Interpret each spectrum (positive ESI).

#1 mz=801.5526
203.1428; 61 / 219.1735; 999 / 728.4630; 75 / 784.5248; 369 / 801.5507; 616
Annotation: [M+NH4]+ of C48H69N3O6; best candidate, uncertain: Irganox 3114, CC(C)(C)c1cc(Cn2c(=O)n(Cc3cc(C(C)(C)C)c(O)c(C(C)(C)C)c3)c(=O)n(Cc3cc(C(C)(C)C)c(O)c(C(C)(C)C)c3)c2=O)cc(C(C)(C)C)c1O. Likely class: Benzene and substituted derivatives. Retention 5.6 min.
Fragment ions: 801.5507 precursor | 784.5248 C48H70N3O6+ loss of NH3 | 728.4630 C44H62N3O6+ loss of C4H11N | 219.1735 C15H23O+ | 203.1428 C14H19O+
Possible structures for C48H69N3O6 [M+NH4]+ (probability): Irganox 3114, CC(C)(C)c1cc(Cn2c(=O)n(Cc3cc(C(C)(C)C)c(O)c(C(C)(C)C)c3)c(=O)n(Cc3cc(C(C)(C)C)c(O)c(C(C)(C)C)c3)c2=O)cc(C(C)(C)C)c1O 0.66 | not listed 0.34

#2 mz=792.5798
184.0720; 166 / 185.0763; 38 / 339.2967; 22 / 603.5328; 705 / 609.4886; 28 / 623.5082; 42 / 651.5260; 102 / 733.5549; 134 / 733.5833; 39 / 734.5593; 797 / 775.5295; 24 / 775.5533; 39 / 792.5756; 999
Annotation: The ion is C42H83NO10P+. Retention 6.1 min.

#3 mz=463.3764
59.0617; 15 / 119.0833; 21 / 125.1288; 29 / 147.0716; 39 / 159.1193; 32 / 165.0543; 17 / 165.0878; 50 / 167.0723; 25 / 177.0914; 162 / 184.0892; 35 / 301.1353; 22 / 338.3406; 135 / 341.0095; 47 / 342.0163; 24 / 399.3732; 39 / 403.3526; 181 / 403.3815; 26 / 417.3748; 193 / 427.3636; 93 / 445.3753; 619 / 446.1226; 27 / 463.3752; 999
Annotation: Best ion formula, uncertain: C29H51O4+. A better scan would help confirm this. Retention 5.3 min.

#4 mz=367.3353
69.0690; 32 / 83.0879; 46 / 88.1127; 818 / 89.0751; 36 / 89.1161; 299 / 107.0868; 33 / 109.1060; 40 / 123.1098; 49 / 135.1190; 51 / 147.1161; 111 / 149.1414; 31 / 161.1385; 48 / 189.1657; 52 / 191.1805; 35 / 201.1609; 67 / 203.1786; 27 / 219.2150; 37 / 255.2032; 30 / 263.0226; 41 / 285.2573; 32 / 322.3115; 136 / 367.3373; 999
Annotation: Best ion formula, uncertain: C27H43+. Another ion of the same compound would help confirm this. Retention 5.3 min.

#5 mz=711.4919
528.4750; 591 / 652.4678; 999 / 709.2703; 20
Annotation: Best ion formula, uncertain: C42H67N2O7+. Another ion of the same compound would help confirm this. Retention 5.4 min.
Fragment ions: 652.4678 C41H64O6+• | 528.4750 C35H62NO2+

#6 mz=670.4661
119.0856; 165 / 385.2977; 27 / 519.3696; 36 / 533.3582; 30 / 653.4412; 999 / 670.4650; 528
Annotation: C40H64NO7+; most likely C40H60O7 as [M+NH4]+. No structure assigned. Retention 5.4 min.
Fragment ions: 670.4650 precursor | 653.4412 C40H61O7+ loss of NH3 | 119.0856 C9H11+
Possible structures for C40H60O7 [M+NH4]+ (probability): CCCCCCCCCCCCCCCCCC(=O)OCC(O)C1OC(c2ccc(C)cc2)OC2COC(c3ccc(C)cc3)OC21 0.30 | CCCCCCCCCCCCCCCCCC(=O)OCC(O)C1OC(c2ccc(C)c(C)c2)OC2COC(c3ccccc3)OC21 (in silico) 0.03 | CCCCCCCCCCCCCCCC(=O)OCC(O)C1OC(c2ccc(CC)cc2)OC2COC(c3ccc(CC)cc3)OC21 (in silico) 0.03 | not listed 0.64

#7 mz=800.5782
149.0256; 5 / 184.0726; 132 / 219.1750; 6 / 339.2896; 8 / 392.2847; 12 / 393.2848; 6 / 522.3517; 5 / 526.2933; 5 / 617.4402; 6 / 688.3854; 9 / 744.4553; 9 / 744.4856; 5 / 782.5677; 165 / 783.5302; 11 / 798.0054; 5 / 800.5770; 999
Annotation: A weak lead: PC 36:3;O, C44H82NO9P, [M+H]+. Retention 5.1 min.
Fragment ions: 800.5770 precursor | 782.5677 C44H81NO8P+ loss of H2O | 339.2896 C21H39O3+ | 184.0726 C5H15NO4P+

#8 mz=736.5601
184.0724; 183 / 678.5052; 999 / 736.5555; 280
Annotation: Best ion formula, uncertain: C44H71N7NaO+. A better scan would help confirm this. Retention 5.2 min.
Fragment ions: 736.5555 precursor | 678.5052 C42H65N5NaO+ loss of C2H6N2 | 184.0724 C10H11NNaO+

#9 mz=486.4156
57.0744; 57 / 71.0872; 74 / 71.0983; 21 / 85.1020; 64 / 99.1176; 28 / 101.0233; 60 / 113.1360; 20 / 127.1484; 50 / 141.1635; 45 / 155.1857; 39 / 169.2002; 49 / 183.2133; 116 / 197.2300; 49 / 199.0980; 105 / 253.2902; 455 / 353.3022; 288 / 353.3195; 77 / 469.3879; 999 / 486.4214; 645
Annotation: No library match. Candidate ion formulas, none certain: C28H56NO5+ 0.91. If right, neutral C28H52O5, [M+NH4]+. Assuming C28H56NO5+: fragments: 469.3879 C28H53O5+, 353.3195 C26H41+, 253.2902 C18H37+, 141.1635 C10H21+, 127.1484 C9H19+, 101.0233 C4H5O3+, 85.1020 C6H13+. Precursor loses NH3 to 469.3879. Retention 5.8 min.

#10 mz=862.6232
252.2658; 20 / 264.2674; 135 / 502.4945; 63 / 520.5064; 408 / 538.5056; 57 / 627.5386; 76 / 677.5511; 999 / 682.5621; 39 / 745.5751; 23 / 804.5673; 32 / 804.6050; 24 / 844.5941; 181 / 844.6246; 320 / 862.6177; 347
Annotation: The ion is C46H88NO13+. A better scan would help confirm this. Retention 5.9 min.

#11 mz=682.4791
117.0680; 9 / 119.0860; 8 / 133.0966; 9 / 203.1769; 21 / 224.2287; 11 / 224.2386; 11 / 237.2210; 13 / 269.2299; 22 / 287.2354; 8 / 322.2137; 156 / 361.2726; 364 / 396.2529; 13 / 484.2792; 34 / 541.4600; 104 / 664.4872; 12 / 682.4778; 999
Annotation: Best ion formula, uncertain: C38H69NO7P+. Retention 5.7 min.
Fragment ions: 682.4778 precursor | 541.4600 C36H61O3+ | 484.2792 C25H43NO6P+ | 361.2726 C23H37O3+ | 322.2137 C15H33NO4P+

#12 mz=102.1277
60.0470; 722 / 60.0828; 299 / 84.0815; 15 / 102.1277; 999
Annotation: Best ion formula, uncertain: C6H16N+. Retention 5.1 min.

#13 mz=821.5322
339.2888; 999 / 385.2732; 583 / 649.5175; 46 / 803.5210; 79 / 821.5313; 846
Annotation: Best ion formula, uncertain: C46H78O10P+. Retention 5.2 min.
Fragment ions: 821.5313 precursor | 803.5210 C46H76O9P+ loss of H2O | 339.2888 C21H39O3+

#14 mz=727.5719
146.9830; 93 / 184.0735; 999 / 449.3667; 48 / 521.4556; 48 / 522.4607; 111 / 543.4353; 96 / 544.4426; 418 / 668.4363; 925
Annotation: Best ion formula, uncertain: C41H80N2O6P+. A better scan would help confirm this. Retention 5.5 min.

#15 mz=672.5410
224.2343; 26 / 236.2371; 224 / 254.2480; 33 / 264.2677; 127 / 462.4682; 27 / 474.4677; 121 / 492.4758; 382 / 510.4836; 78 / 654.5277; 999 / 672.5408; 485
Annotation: Probably HexCer 32:1;O2, C38H73NO8, as [M+H]+. Retention 5.5 min.
Fragment ions: 672.5408 precursor | 654.5277 C38H72NO7+ loss of H2O | 492.4758 C32H62NO2+ | 474.4677 C32H60NO+ | 264.2677 C18H34N+ | 236.2371 C16H30N+

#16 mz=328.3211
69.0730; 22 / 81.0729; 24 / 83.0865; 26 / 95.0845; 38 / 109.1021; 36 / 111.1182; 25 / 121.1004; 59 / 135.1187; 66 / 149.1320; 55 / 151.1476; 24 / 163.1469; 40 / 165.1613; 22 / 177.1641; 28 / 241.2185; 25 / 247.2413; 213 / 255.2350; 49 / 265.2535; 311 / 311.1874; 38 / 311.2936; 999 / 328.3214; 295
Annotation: Probably FA 18:1 ethyl ester, C20H38O2, as [M+NH4]+. Retention 5.3 min.
Fragment ions: 328.3214 precursor | 311.2936 C20H39O2+ loss of NH3 | 265.2535 C18H33O+ loss of C2H9NO | 247.2413 C18H31+ loss of C2H11NO2 | 149.1320 C11H17+ | 121.1004 C9H13+

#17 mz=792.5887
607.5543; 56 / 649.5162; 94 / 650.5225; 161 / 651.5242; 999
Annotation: Best ion formula, uncertain: C46H83NO7P+. Likely class: Glycerophospholipids. Retention 6.4 min.

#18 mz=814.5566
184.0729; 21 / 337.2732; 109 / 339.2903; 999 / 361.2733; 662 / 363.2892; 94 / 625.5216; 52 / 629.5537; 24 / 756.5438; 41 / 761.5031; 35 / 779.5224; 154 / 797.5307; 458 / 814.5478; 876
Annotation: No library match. No formula scored well. Precursor loses NH3 to 797.5307, H2O + NH3 to 779.5224. Retention 5.3 min.

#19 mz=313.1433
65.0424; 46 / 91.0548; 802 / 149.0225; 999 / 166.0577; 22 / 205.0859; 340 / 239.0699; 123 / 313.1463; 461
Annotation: [M+H]+ of C19H20O4; probably Benzyl butyl phthalate, CCCCOC(=O)c1ccccc1C(=O)OCc1ccccc1 or a near isomer. Retention 5.1 min.
Fragment ions: 313.1463 precursor | 239.0699 C15H11O3+ loss of C4H10O | 205.0859 C12H13O3+ | 149.0225 C8H5O3+ | 91.0548 C7H7+
Possible structures for C19H20O4 [M+H]+ (probability): Benzyl butyl phthalate, CCCCOC(=O)c1ccccc1C(=O)OCc1ccccc1 0.45 | not listed 0.55

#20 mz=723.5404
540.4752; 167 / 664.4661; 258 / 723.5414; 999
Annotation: A weak lead: SM 34:2;O2, C39H77N2O6P, [M+Na]+. Retention 5.3 min.
Fragment ions: 723.5414 precursor | 664.4661 C36H68NNaO6P+ loss of C3H9N

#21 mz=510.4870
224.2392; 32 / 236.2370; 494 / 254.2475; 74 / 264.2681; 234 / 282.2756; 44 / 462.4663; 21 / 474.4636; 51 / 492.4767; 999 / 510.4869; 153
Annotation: A weak lead: Cer 32:1;O2, C32H63NO3, [M+H]+. Retention 6.2 min.
Fragment ions: 510.4869 precursor | 492.4767 C32H62NO2+ loss of H2O | 474.4636 C32H60NO+ loss of 2 H2O | 264.2681 C18H34N+ | 254.2475 C16H32NO+ | 236.2370 C16H30N+

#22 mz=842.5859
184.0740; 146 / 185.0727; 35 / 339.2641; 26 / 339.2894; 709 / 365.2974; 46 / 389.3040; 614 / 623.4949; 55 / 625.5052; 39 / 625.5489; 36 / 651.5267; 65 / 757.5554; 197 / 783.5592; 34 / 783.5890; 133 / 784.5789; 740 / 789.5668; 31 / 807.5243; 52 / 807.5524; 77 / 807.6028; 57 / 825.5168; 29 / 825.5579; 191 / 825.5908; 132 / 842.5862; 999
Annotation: The ion is C46H85NO10P+. Likely class: Glycerophospholipids. Retention 5.9 min.
Fragment ions: 842.5862 precursor | 825.5908 C46H84NO9P+• | 807.5524 C46H80O9P+ loss of H2O + NH3 | 783.5890 C45H84O8P+ loss of CHNO2 | 625.5052 C37H69O7+ | 389.3040 C25H41O3+ | 339.2894 C21H39O3+ | 184.0740 C5H15NO4P+

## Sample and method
Organism: Homo sapiens
Strain: HuH-7_Lok
Treatment: BSA-oleic acid
Time: 24 hours
Method: positive mode QTOF
Material: cells
Dose: 200 uM
Medium: delipidated serum DMEM
Genotype: TM6SF2 E167K overexpression
Title: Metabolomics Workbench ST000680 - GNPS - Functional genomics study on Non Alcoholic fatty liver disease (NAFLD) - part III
